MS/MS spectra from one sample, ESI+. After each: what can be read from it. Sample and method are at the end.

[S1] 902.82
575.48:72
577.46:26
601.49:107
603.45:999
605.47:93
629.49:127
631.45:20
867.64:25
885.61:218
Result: Ion formula C57H108NO6+; adduct and structure open. Observed at 1551 s.

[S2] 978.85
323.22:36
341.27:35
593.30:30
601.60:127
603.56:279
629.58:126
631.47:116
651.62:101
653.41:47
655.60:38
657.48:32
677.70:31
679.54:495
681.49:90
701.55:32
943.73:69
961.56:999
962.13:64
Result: Best ion formula, uncertain: C63H112NO6+. Observed at 1527 s.

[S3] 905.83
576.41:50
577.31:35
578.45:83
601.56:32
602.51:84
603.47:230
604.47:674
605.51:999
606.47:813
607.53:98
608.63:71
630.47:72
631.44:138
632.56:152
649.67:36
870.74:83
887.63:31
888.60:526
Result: Best ion formula, uncertain: C57H110NO6+. The selected precursor is its M+1 isotope peak. Observed at 1555 s.

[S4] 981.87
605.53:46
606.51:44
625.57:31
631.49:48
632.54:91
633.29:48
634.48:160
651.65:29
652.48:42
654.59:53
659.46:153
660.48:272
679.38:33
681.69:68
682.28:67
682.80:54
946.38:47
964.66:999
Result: Best ion formula, uncertain: C63H114NO6+. The selected precursor is its M+1 isotope peak. Observed at 1603 s.

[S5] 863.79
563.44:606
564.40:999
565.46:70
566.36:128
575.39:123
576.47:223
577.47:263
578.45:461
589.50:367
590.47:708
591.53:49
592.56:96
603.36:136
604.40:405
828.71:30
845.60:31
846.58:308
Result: Best ion formula, uncertain: C54H104NO6+. The selected precursor is its M+1 isotope peak. Observed at 1533 s.

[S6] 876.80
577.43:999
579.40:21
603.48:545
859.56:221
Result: Best ion formula, uncertain: C55H106NO6+. Observed at 1550 s.

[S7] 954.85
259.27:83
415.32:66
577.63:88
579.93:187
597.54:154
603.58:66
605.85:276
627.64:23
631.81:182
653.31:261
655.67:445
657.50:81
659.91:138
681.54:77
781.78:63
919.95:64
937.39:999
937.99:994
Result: Best ion formula, uncertain: C59H113NNaO6+. Another ion of the same compound would help confirm this. Observed at 1588 s.

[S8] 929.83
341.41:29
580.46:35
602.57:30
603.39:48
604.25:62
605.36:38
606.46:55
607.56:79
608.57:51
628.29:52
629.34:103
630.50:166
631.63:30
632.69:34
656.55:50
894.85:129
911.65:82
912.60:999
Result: Best ion formula, uncertain: C58H109N2O6+. Another ion of the same compound would help confirm this. Observed at 1526 s.

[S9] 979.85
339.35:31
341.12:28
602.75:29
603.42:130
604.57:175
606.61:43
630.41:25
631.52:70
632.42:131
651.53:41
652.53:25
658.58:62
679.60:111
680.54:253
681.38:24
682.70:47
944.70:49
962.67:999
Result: Best ion formula, uncertain: C63H112NO6+. The selected precursor is its M+1 isotope peak. Observed at 1536 s.

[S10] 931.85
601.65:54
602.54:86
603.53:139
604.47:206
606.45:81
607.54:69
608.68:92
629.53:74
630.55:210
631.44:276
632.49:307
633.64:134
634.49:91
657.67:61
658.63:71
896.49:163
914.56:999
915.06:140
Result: Best ion formula, uncertain: C58H111N2O6+. Another ion of the same compound would help confirm this. Observed at 1591 s.

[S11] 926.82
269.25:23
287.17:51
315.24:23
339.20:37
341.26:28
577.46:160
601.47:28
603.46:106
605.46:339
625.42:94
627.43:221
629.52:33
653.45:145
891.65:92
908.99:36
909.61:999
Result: Best ion formula, uncertain: C59H108NO6+. Observed at 1534 s.

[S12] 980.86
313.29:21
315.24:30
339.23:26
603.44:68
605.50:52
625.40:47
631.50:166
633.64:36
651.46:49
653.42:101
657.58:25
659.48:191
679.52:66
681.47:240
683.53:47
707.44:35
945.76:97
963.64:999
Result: Best ion formula, uncertain: C63H114NO6+. Observed at 1592 s.

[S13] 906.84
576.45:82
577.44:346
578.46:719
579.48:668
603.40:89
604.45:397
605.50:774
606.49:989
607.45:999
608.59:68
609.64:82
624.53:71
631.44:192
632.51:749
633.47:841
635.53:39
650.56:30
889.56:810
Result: Best ion formula, uncertain: C57H112NO6+. This scan alone may not settle the call. Observed at 1606 s.

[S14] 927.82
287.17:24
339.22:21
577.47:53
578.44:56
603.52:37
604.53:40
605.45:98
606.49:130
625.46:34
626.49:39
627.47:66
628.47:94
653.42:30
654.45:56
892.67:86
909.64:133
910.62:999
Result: Best ion formula, uncertain: C59H108NO6+. The selected precursor is its M+1 isotope peak. Observed at 1535 s.

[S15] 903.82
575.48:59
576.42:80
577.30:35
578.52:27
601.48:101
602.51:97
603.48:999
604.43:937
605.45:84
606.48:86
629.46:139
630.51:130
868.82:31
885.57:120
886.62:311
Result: Best ion formula, uncertain: C57H108NO6+. The selected precursor is its M+1 isotope peak. Observed at 1549 s.

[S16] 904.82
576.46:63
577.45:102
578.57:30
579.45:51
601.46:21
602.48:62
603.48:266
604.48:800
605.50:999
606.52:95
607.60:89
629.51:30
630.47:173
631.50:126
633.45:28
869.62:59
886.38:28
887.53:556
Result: Best ion formula, uncertain: C57H108NO6+. The selected precursor is its M+2 isotope peak. Observed at 1539 s.

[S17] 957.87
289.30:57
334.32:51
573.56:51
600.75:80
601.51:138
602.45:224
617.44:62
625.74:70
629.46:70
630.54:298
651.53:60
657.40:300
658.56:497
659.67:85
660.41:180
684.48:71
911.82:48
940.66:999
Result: Best ion formula, uncertain: C61H114NO6+. The selected precursor is its M+1 isotope peak. Observed at 1608 s.

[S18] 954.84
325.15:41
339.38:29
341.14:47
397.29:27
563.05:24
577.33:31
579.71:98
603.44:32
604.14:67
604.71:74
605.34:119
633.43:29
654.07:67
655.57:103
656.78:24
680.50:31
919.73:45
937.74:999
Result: Best ion formula, uncertain: C61H110NO6+. The selected precursor is its M+2 isotope peak. Observed at 1528 s.

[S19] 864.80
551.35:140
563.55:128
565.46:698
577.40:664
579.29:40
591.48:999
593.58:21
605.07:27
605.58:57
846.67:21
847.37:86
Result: Ion formula C54H106NO6+; adduct and structure open. This scan alone may not settle the call. Observed at 1598 s.

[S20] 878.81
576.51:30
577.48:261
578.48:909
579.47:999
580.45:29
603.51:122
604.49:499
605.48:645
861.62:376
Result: Best ion formula, uncertain: C55H106NO6+. The selected precursor is its M+2 isotope peak. Observed at 1540 s.

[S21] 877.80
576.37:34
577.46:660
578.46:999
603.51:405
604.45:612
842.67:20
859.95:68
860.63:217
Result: Best ion formula, uncertain: C55H106NO6+. The selected precursor is its M+1 isotope peak. Observed at 1548 s.

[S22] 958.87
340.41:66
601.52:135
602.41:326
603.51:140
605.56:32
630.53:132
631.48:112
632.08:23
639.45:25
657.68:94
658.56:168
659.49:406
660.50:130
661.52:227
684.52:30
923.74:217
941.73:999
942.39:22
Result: Best ion formula, uncertain: C61H116NO6+. Observed at 1614 s.

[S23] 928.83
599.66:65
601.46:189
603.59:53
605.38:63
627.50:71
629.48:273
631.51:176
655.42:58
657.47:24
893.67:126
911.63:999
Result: Best ion formula, uncertain: C59H110NO6+. This scan alone may not settle the call. Observed at 1589 s.

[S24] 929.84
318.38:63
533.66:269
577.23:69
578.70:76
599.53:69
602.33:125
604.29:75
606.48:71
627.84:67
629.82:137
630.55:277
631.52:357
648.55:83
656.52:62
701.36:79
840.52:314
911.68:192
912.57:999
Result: Best ion formula, uncertain: C59H110NO6+. The selected precursor is its M+1 isotope peak. Observed at 1590 s.

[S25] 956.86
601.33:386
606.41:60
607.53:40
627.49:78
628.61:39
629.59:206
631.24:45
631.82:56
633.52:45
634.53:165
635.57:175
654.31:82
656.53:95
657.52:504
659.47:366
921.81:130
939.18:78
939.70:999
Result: Best ion formula, uncertain: C61H114NO6+. This scan alone may not settle the call. Observed at 1601 s.

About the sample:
Organism: Mus musculus
MS platform: LTQ-FT Thermo Scientific
Material: hepatocyte lipid droplets
Genotype: wild type
Method: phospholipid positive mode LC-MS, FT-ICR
Treatment: fed normal chow diet
Title: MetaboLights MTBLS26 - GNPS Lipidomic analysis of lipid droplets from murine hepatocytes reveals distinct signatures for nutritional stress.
